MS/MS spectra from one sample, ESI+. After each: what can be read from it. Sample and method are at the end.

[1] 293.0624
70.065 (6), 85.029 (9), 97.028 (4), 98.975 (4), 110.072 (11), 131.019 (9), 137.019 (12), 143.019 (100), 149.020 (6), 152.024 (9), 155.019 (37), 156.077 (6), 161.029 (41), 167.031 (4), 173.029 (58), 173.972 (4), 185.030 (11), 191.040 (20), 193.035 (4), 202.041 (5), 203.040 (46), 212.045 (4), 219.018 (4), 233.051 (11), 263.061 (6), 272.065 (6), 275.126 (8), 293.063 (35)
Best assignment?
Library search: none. Ranked ion formulas (unconfirmed): C6H15N4NaO6P+ (88% of fragment height). By mass alone: 85.029 C4H5O2+, 70.065 C4H8N+. RT 0.3 min.

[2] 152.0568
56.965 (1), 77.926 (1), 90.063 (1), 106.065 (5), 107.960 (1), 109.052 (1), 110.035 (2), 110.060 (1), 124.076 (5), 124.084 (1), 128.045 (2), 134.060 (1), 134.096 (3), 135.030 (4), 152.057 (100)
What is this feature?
Composition C5H6N5O+; not identified further. RT 0.4 min.

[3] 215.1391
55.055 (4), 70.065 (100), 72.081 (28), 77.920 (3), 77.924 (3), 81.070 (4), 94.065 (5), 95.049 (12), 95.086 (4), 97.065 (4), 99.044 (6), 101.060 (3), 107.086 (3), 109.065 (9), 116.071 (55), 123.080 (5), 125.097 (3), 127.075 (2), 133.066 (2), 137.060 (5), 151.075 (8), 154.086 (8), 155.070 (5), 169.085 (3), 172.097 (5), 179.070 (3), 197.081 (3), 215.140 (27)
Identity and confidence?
Likely formula C10H18N2O3 ([M+H]+, ion C10H19N2O3+). RT 0.4 min.
Fragment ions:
  70.065: C4H8N+ (C6H11NO3 lost)
  72.081: C4H10N+ (C6H9NO3 lost)
  81.070: C6H9+ (C4H10N2O3 lost)
  94.065: C6H8N+ (C4H11NO3 lost)
  95.049: C6H7O+ (C4H12N2O2 lost)
  99.044: C5H7O2+ (C5H12N2O lost)
  109.065: C7H9O+ (C3H10N2O2 lost)
  116.071: C5H10NO2+ (C5H9NO lost)
  137.060: C8H9O2+ (C2H10N2O lost)
  151.075: C9H11O2+ (CH8N2O lost)
  154.086: C8H12NO2+ (C2H7NO lost)
  155.070: C8H11O3+ (C2H8N2 lost)
  172.097: C8H14NO3+ (C2H5N lost)
  215.140: precursor
Ranked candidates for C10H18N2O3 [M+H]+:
  H-Pro-Val-OH, CC(C)C(NC(=O)C1CCCN1)C(=O)O (0.11)
  none of these (0.89)

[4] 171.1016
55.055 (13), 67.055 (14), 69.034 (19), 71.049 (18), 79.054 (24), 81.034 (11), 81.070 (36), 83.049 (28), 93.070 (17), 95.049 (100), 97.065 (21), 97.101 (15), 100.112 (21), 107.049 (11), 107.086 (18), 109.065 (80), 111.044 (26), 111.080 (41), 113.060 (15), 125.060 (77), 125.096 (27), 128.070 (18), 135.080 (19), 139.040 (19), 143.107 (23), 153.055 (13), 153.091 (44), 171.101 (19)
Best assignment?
Likely formula C9H14O3 ([M+H]+, ion C9H15O3+). RT 0.4 min.
Fragment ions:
  55.055: C4H7+ (C5H8O3 lost)
  67.055: C5H7+ (C4H8O3 lost)
  69.034: C4H5O+ (C5H10O2 lost)
  71.049: C4H7O+ (C5H8O2 lost)
  79.054: C6H7+ (C3H8O3 lost)
  81.034: C5H5O+ (C4H10O2 lost)
  81.070: C6H9+ (C3H6O3 lost)
  83.049: C5H7O+ (C4H8O2 lost)
  93.070: C7H9+ (C2H6O3 lost)
  95.049: C6H7O+ (C3H8O2 lost)
  97.065: C6H9O+ (C3H6O2 lost)
  97.101: C7H13+ (C2H2O3 lost)
  107.049: C7H7O+ (C2H8O2 lost)
  107.086: C8H11+ (CH2O2 + H2O lost)
  109.065: C7H9O+ (C2H6O2 lost)
  111.044: C6H7O2+ (C3H8O lost)
  111.080: C7H11O+ (C2H4O2 lost)
  113.060: C6H9O2+ (C3H6O lost)
  125.060: C7H9O2+ (C2H6O lost)
  125.096: C8H13O+ (CH2O2 lost)
  135.080: C9H11O+ (2 H2O lost)
  143.107: C8H15O2+ (CO lost)
  153.091: C9H13O2+ (H2O lost)
  171.101: precursor

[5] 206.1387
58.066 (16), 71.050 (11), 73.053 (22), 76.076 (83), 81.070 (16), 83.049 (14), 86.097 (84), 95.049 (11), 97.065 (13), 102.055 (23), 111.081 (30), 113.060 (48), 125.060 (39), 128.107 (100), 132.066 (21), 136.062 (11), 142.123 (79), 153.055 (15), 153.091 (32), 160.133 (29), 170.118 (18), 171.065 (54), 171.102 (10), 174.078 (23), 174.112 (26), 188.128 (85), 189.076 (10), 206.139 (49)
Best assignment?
Likely Dexpanthenol, CC(C)(CO)C(O)C(=O)NCCCO or a close isomer (C9H19NO4, [M+H]+). RT 0.4 min.
Fragment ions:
  58.066: C3H8N+ (C6H12O4 lost)
  71.050: C4H7O+ (C5H13NO3 lost)
  76.076: C3H10NO+ (C6H10O3 lost)
  81.070: C6H9+ (C3H11NO4 lost)
  83.049: C5H7O+ (C4H13NO3 lost)
  86.097: C5H12N+ (C4H8O4 lost)
  95.049: C6H7O+ (C3H13NO3 lost)
  97.065: C6H9O+ (C3H11NO3 lost)
  102.055: C4H8NO2+ (C5H12O2 lost)
  111.081: C7H11O+ (C2H9NO3 lost)
  113.060: C6H9O2+ (C3H11NO2 lost)
  125.060: C7H9O2+ (C2H11NO2 lost)
  128.107: C7H14NO+ (C2H6O3 lost)
  132.066: C5H10NO3+ (C4H10O lost)
  142.123: C8H16NO+ (CH2O2 + H2O lost)
  153.091: C9H13O2+ (2 H2O + NH3 lost)
  160.133: C8H18NO2+ (CH2O2 lost)
  170.118: C9H16NO2+ (2 H2O lost)
  171.102: C9H15O3+ (H2O + NH3 lost)
  174.112: C8H16NO3+ (CH4O lost)
  188.128: C9H18NO3+ (H2O lost)
  206.139: precursor
Ranked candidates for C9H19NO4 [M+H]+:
  Dexpanthenol, CC(C)(CO)C(O)C(=O)NCCCO (0.49)
  2,4-dihydroxy-2-(3-hydroxypropylamino)-3,3-dimethylbutanal, CC(C)(CO)C(O)(C=O)NCCCO (0.04)
  none of these (0.47)

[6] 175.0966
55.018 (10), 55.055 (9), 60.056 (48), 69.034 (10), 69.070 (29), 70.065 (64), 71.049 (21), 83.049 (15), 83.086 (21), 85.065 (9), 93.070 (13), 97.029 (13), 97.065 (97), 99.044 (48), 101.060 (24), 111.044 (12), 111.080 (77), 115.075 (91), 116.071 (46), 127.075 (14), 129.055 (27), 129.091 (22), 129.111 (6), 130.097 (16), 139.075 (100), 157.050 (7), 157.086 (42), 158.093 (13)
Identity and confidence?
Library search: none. No confident formula. Losses from the precursor: H2O to 157.086, 2 H2O to 139.075, C2H4O2 to 115.075, CH2O2 + H2O to 111.080. By mass alone: 158.093 C6H12N3O2+, 157.086 C8H13O3+, 130.097 C5H12N3O+, 129.091 C7H13O2+, 129.055 C6H9O3+, 127.075 C7H11O2+, 116.071 C5H10NO2+, 115.075 C6H11O2+, 111.080 C7H11O+, 101.060 C5H9O2+, 99.044 C5H7O2+, 97.065 C6H9O+, 85.065 C5H9O+, 83.086 C6H11+, 83.049 C5H7O+, 71.049 C4H7O+, 70.065 C4H8N+, 69.070 C5H9+, 69.034 C4H5O+, 55.055 C4H7+, 55.018 C3H3O+. RT 0.4 min.

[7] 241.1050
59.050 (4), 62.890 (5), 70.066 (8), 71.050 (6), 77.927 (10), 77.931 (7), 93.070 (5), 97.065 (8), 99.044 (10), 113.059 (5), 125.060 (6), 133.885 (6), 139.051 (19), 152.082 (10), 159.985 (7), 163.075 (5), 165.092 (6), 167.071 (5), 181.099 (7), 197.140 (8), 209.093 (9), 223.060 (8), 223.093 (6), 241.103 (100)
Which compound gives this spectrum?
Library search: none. No confident formula. By mass alone: 167.071 C9H11O3+, 152.082 C7H10N3O+, 113.059 C6H9O2+, 99.044 C5H7O2+, 97.065 C6H9O+, 93.070 C7H9+, 71.050 C4H7O+, 70.066 C4H8N+, 59.050 C3H7O+. RT 0.4 min.

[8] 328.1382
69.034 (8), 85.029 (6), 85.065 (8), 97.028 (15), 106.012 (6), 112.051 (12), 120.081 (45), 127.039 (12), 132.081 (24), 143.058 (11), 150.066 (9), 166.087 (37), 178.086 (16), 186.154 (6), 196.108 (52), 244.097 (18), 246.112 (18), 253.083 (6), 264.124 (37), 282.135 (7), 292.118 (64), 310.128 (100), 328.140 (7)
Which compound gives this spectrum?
Ion formula probably C15H22NO7+. RT 0.4 min.
Fragment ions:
  69.034: C4H5O+
  85.029: C4H5O2+
  85.065: C5H9O+
  97.028: C5H5O2+
  120.081: C8H10N+
  127.039: C6H7O3+
  132.081: C9H10N+ (C6H12O7 lost)
  166.087: C9H12NO2+ (C6H10O5 lost)
  178.086: C10H12NO2+ (C5H10O5 lost)
  244.097: C14H14NO3+ (CH8O4 lost)
  246.112: C14H16NO3+ (CH6O4 lost)
  264.124: C14H18NO4+ (CH2O2 + H2O lost)
  292.118: C15H18NO5+ (2 H2O lost)
  310.128: C15H20NO6+ (H2O lost)
  328.140: precursor
Ranked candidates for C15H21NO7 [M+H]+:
  O=CC(NC(Cc1ccccc1)C(=O)O)C(O)C(O)C(O)CO (0.13)
  none of these (0.87)

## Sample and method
Source: Homo sapiens
Acquired on: Q Exactive
Study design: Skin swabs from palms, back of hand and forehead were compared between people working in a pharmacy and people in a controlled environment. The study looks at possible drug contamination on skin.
Material: skin swab
Study: Pharm vs Control Skin study
Accession: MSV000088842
